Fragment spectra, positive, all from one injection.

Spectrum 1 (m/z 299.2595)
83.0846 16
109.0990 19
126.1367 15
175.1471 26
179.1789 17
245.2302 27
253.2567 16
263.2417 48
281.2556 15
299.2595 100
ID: Ion formula C18H35O3+; adduct and structure open. This scan alone may not settle the call. RT 4.8 min.

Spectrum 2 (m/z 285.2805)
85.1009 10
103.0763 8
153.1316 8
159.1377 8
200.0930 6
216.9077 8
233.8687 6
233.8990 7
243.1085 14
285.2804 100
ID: Best ion formula, uncertain: C18H37O2+. This scan alone may not settle the call. RT 5.8 min.

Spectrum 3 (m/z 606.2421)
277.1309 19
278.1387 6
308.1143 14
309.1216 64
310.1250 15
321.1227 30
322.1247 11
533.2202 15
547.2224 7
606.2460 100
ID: Formula candidates: C26H40NO15+, score 0.08. RT 5.8 min.

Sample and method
Organism or sample type: Homo sapiens
Instrument: maXis
Study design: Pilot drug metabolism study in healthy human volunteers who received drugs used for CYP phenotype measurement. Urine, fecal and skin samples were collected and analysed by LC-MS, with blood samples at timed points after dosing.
Dataset: DrugMetabolism
